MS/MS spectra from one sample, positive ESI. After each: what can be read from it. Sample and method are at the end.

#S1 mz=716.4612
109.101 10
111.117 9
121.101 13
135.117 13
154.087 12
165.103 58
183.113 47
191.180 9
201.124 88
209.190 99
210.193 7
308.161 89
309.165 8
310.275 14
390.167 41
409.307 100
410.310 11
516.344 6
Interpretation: [M+H]+ of C38H61N5O8; a weak lead is nocardichelin B, CCCCCCCCCCCC=CC(=O)N(O)CCCCCNC(=O)CCC(=O)N(O)CCCCCNC(=O)C1COC(c2ccccc2O)=N1 or something close to it. Likely class: Carboxylic acids and derivatives. Observed at 7.9 min.
Peak formulas, by exact mass: m/z 109.101 C8H13+; m/z 111.117 C8H15+; m/z 121.101 C9H13+; m/z 135.117 C10H15+; m/z 154.087 C8H12NO2+; m/z 165.103 C9H13N2O+; m/z 183.113 C9H15N2O2+; m/z 191.180 C14H23+; m/z 201.124 C9H17N2O3+; m/z 209.190 C14H25O+; m/z 308.161 C15H22N3O4+; m/z 310.275 C19H36NO2+; m/z 390.167 C19H24N3O6+; m/z 409.307 C23H41N2O4+; m/z 516.344 C29H46N3O5+
Candidates for C38H61N5O8 [M+H]+, with the chance of each: nocardichelin B, CCCCCCCCCCCC=CC(=O)N(O)CCCCCNC(=O)CCC(=O)N(O)CCCCCNC(=O)C1COC(c2ccccc2O)=N1, p=0.63; something else, p=0.37

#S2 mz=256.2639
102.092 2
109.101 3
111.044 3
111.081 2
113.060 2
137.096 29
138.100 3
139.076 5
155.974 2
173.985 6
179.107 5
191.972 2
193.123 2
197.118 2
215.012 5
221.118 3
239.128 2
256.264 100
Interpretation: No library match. Tentative formulas, best first: C16H34NO+ (score 0.20, explains 37%). By mass alone: 102.092 C5H12NO+. Observed at 8.1 min.

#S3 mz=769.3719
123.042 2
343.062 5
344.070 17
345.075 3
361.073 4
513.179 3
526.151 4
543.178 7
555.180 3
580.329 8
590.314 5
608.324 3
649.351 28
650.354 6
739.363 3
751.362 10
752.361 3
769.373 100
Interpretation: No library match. No confident formula. Neutral losses: H2O to 751.362, CH2O to 739.363. Observed at 8.1 min.

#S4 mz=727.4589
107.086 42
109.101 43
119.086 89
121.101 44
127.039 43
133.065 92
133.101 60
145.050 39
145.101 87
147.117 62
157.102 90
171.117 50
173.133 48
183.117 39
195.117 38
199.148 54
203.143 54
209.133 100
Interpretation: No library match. Tentative formulas, best first: C46H63O7+ (score 0.17, explains 100%). By mass alone: 173.133 C13H17+, 171.117 C13H15+, 157.102 C12H13+, 147.117 C11H15+, 145.101 C11H13+, 133.101 C10H13+, 127.039 C6H7O3+, 121.101 C9H13+, 119.086 C9H11+, 109.101 C8H13+, 107.086 C8H11+. Observed at 8.2 min.

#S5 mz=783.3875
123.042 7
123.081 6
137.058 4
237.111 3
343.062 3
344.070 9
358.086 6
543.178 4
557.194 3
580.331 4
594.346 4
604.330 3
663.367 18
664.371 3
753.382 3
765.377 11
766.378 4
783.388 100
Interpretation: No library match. No confident formula. Neutral losses: H2O to 765.377. Observed at 8.2 min.

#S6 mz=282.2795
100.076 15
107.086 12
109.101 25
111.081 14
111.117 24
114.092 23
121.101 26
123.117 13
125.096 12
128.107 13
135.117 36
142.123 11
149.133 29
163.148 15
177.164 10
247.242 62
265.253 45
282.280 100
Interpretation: Tentatively the lipid FA 18:1 amide (C18H35NO, [M+H]+). Observed at 8.2 min.
Peak formulas, by exact mass: m/z 100.076 C5H10NO+; m/z 107.086 C8H11+; m/z 109.101 C8H13+; m/z 111.081 C7H11O+; m/z 111.117 C8H15+; m/z 114.092 C6H12NO+; m/z 121.101 C9H13+; m/z 123.117 C9H15+; m/z 125.096 C8H13O+; m/z 128.107 C7H14NO+; m/z 135.117 C10H15+; m/z 142.123 C8H16NO+; m/z 149.133 C11H17+; m/z 247.242 C18H31+; m/z 265.253 C18H33O+; m/z 282.280 C18H36NO+ precursor

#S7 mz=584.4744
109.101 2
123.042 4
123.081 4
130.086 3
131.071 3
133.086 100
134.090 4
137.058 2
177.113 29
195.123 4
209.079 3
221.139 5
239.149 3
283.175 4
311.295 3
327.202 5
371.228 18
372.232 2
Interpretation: Tentative composition C30H66NO9+. Likely class: Organooxygen compounds. Observed at 8.2 min.
Peak formulas, by exact mass: m/z 133.086 C6H13O3+; m/z 177.113 C8H17O4+; m/z 221.139 C10H21O5+; m/z 283.175 C12H27O7+; m/z 327.202 C14H31O8+; m/z 371.228 C16H35O9+
Candidates for C30H62O9 [M+NH4]+, with the chance of each: CCCCCCCCCCCCCCOCCOCCOCCOCCOCCOCCOCCOCCO, p=0.47; something else, p=0.53

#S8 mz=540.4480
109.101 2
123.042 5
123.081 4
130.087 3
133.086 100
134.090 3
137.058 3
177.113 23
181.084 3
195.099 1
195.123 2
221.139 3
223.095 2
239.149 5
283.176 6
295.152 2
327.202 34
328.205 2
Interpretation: [M+NH4]+ of C28H58O8; a weak lead is CCCCCCCCCCCCCCOCCOCCOCCOCCOCCOCCOCCO or something close to it. Likely class: Organooxygen compounds. Observed at 8.2 min.
Peak formulas, by exact mass: m/z 239.149 C10H23O6+; m/z 283.176 C12H27O7+; m/z 327.202 C14H31O8+
Candidates for C28H58O8 [M+NH4]+, with the chance of each: CCCCCCCCCCCCCCOCCOCCOCCOCCOCCOCCOCCO, p=0.51; CCCCCCCCCCCCC(C)OCCOCCOCCOCCOCCOCCOCCO (in silico), p=0.03; something else, p=0.46

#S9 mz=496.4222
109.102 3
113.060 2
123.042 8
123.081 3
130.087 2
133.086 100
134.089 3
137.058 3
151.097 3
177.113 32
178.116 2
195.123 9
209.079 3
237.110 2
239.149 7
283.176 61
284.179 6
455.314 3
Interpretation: [M+NH4]+ of C26H54O7; a weak lead is 3,6,9,12,15,18-Hexaoxadotriacontan-1-ol, CCCCCCCCCCCCCCOCCOCCOCCOCCOCCOCCO or something close to it. Likely class: Organooxygen compounds. Observed at 8.3 min.
Peak formulas, by exact mass: m/z 195.123 C8H19O5+; m/z 239.149 C10H23O6+; m/z 283.176 C12H27O7+
Candidates for C26H54O7 [M+NH4]+, with the chance of each: 3,6,9,12,15,18-Hexaoxadotriacontan-1-ol, CCCCCCCCCCCCCCOCCOCCOCCOCCOCCOCCO, p=0.43; CCCCCCCCCCCCC(C)OCCOCCOCCOCCOCCOCCO (in silico), p=0.07; something else, p=0.50

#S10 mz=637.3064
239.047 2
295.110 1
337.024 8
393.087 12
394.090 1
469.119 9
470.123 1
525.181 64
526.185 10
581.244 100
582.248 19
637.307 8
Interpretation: Tentative composition C33H51O8P2+. Observed at 8.3 min.
Peak formulas, by exact mass: m/z 393.087 C15H23O8P2+; m/z 469.119 C21H27O8P2+; m/z 525.181 C25H35O8P2+; m/z 581.244 C29H43O8P2+; m/z 637.307 C33H51O8P2+ precursor
Candidates for C33H50O8P2 [M+H]+, with the chance of each: CC(C)(C)c1ccc(OP2(=O)OCC3(CO2)COP(=O)(Oc2ccc(C(C)(C)C)cc2C(C)(C)C)OC3)c(C(C)(C)C)c1, p=0.47; something else, p=0.53

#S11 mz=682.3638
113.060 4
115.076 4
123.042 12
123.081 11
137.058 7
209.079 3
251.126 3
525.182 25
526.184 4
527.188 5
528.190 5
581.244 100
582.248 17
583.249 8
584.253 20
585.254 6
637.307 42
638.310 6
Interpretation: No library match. No confident formula. Neutral losses: C2H7N to 637.307. Observed at 8.3 min.

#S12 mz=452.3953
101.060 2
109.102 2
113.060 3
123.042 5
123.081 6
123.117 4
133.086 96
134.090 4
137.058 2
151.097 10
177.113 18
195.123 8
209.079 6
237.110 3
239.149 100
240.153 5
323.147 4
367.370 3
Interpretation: Ion C24H54NO6+, likely [M+NH4]+ of C24H50O6; structure open. Likely class: Organooxygen compounds. Observed at 8.3 min.
Peak formulas, by exact mass: m/z 151.097 C6H15O4+; m/z 195.123 C8H19O5+; m/z 239.149 C10H23O6+
Candidates for C24H50O6 [M+NH4]+, with the chance of each: CCCCCCCCCCCCCCOCCOCCOCCOCCOCCO, p=0.30; CCCCCCCCCCCCC(C)OCCOCCOCCOCCOCCO (in silico), p=0.05; something else, p=0.65

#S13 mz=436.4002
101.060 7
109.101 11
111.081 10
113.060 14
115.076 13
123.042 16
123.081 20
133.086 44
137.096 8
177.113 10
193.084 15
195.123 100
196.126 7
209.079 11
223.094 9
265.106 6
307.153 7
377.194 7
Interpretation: [M+NH4]+ of C24H50O5; a weak lead is 2-[2-[2-(2-hexadecoxyethoxy)ethoxy]ethoxy]ethanol, CCCCCCCCCCCCCCCCOCCOCCOCCOCCO or something close to it. Likely class: Organooxygen compounds. Observed at 8.3 min.
Peak formulas, by exact mass: m/z 101.060 C5H9O2+; m/z 109.101 C8H13+; m/z 111.081 C7H11O+; m/z 113.060 C6H9O2+; m/z 115.076 C6H11O2+; m/z 137.096 C9H13O+; m/z 195.123 C8H19O5+
Candidates for C24H50O5 [M+NH4]+, with the chance of each: 2-[2-[2-(2-hexadecoxyethoxy)ethoxy]ethoxy]ethanol, CCCCCCCCCCCCCCCCOCCOCCOCCOCCO, p=0.65; something else, p=0.35

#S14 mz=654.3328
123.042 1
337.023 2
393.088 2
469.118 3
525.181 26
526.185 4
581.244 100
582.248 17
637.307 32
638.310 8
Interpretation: Tentative composition C33H54NO8P2+. This spectrum alone may not be enough to confirm it. Observed at 8.3 min.
Peak formulas, by exact mass: m/z 525.181 C25H35O8P2+; m/z 581.244 C29H43O8P2+; m/z 637.307 C33H51O8P2+
Candidates for C33H50O8P2 [M+NH4]+, with the chance of each: CC(C)(C)c1ccc(OP2(=O)OCC3(CO2)COP(=O)(Oc2ccc(C(C)(C)C)cc2C(C)(C)C)OC3)c(C(C)(C)C)c1, p=0.25; something else, p=0.75

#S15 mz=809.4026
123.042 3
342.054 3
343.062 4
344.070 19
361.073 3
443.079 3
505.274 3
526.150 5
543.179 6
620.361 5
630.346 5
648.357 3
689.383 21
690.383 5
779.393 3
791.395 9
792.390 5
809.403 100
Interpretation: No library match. No confident formula. Neutral losses: H2O to 791.395, CH2O to 779.393. Observed at 8.3 min.

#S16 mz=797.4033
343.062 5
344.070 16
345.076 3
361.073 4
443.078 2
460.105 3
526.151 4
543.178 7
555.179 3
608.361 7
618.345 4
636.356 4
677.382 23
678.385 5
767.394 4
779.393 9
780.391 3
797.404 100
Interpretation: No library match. No confident formula. Neutral losses: H2O to 779.393, CH2O to 767.394. Observed at 8.4 min.

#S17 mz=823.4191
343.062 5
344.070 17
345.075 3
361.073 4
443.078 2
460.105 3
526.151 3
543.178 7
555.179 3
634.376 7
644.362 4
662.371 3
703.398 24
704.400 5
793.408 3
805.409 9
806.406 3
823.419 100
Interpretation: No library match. No confident formula. Neutral losses: H2O to 805.409, CH2O to 793.408. Observed at 8.4 min.

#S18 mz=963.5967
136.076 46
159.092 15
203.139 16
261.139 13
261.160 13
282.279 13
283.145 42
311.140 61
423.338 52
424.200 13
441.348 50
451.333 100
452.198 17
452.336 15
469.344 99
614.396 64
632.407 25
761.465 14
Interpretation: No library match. No confident formula. By mass alone: 159.092 C10H11N2+, 136.076 C8H10NO+. Often a marker: 136.076 (tyrosine immonium); isomers are possible. Observed at 8.6 min.

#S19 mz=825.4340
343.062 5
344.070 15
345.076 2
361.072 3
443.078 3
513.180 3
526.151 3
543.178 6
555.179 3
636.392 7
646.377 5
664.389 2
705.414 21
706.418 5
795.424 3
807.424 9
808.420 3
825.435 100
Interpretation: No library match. No confident formula. Neutral losses: H2O to 807.424, CH2O to 795.424. Observed at 8.7 min.

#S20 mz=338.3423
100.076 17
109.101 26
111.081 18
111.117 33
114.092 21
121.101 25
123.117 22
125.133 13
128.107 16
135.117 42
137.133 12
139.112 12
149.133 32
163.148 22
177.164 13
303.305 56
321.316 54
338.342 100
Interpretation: Ion C22H44NO+, likely [M+H]+ of C22H43NO; structure open. Likely class: Fatty Acyls. Observed at 8.8 min.
Peak formulas, by exact mass: m/z 100.076 C5H10NO+; m/z 109.101 C8H13+; m/z 111.081 C7H11O+; m/z 111.117 C8H15+; m/z 114.092 C6H12NO+; m/z 121.101 C9H13+; m/z 123.117 C9H15+; m/z 125.133 C9H17+; m/z 128.107 C7H14NO+; m/z 135.117 C10H15+; m/z 137.133 C10H17+; m/z 139.112 C9H15O+; m/z 149.133 C11H17+; m/z 163.148 C12H19+; m/z 177.164 C13H21+; m/z 303.305 C22H39+; m/z 321.316 C22H41O+; m/z 338.342 C22H44NO+ precursor

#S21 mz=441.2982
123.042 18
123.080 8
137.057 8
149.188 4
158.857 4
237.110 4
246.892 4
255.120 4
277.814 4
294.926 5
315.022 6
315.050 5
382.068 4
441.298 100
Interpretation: Tentative composition C26H42NaO4+. A better scan would help confirm this. Observed at 8.9 min.

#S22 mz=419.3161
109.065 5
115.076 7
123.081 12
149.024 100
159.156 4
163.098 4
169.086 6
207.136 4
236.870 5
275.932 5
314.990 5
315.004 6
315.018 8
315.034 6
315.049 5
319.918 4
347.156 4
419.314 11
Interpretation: Tentative composition C26H43O4+. Likely class: Benzene and substituted derivatives. Observed at 9.0 min.
Peak formulas, by exact mass: m/z 109.065 C7H9O+; m/z 115.076 C6H11O2+; m/z 149.024 C8H5O3+; m/z 169.086 C9H13O3+; m/z 419.314 C26H43O4+ precursor

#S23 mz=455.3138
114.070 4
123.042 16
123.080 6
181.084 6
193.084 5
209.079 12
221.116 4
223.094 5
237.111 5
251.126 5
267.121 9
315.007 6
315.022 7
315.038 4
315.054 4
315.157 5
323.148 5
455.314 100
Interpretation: Tentative composition C27H44NaO4+. Observed at 9.0 min.
Peak formulas, by exact mass: m/z 181.084 C8H14NaO3+; m/z 193.084 C9H14NaO3+; m/z 209.079 C9H14NaO4+; m/z 221.116 C11H18NaO3+; m/z 223.094 C10H16NaO4+; m/z 237.111 C11H18NaO4+; m/z 251.126 C12H20NaO4+; m/z 315.157 C17H24NaO4+; m/z 455.314 C27H44NaO4+ precursor
Candidates for C27H44O4 [M+Na]+, with the chance of each: O=C(O)CCCCCCCCCCCCCCCCCCCOC(=O)c1ccccc1 (in silico), p=0.09; 2-octadecanoyloxy-3-phenylpropanoic acid, CCCCCCCCCCCCCCCCCC(=O)OC(Cc1ccccc1)C(=O)O, p=0.04; something else, p=0.87

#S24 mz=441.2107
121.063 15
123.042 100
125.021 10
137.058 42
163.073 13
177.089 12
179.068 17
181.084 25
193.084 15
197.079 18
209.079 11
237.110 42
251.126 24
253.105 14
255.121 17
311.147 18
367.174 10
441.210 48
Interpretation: Ion C20H34NaO9+, likely [M+Na]+ of C20H34O9; structure open. Observed at 9.8 min.
Peak formulas, by exact mass: m/z 121.063 C6H10NaO+; m/z 125.021 C4H6NaO3+; m/z 137.058 C6H10NaO2+; m/z 163.073 C8H12NaO2+; m/z 177.089 C9H14NaO2+; m/z 179.068 C8H12NaO3+; m/z 181.084 C8H14NaO3+; m/z 193.084 C9H14NaO3+; m/z 197.079 C8H14NaO4+; m/z 209.079 C9H14NaO4+; m/z 237.110 C11H18NaO4+; m/z 251.126 C12H20NaO4+; m/z 253.105 C11H18NaO5+; m/z 255.121 C11H20NaO5+; m/z 311.147 C14H24NaO6+; m/z 441.210 C20H34NaO9+ precursor

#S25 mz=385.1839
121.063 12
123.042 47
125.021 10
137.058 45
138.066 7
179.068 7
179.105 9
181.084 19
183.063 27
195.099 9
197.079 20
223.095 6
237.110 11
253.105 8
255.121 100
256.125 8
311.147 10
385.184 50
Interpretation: Tentative composition C17H30NaO8+. Observed at 10.2 min.
Peak formulas, by exact mass: m/z 121.063 C6H10NaO+; m/z 125.021 C4H6NaO3+; m/z 137.058 C6H10NaO2+; m/z 179.068 C8H12NaO3+; m/z 179.105 C9H16NaO2+; m/z 181.084 C8H14NaO3+; m/z 183.063 C7H12NaO4+; m/z 195.099 C9H16NaO3+; m/z 197.079 C8H14NaO4+; m/z 223.095 C10H16NaO4+; m/z 237.110 C11H18NaO4+; m/z 253.105 C11H18NaO5+; m/z 255.121 C11H20NaO5+; m/z 311.147 C14H24NaO6+; m/z 385.184 C17H30NaO8+ precursor

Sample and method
Species: Streptomyces sp.
Mass spectrometer: Q Exactive
Method: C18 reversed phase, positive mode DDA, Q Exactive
Material: culture extract
Medium: ISP-2 agar
Extract: methanol
Time: 14 days
Study: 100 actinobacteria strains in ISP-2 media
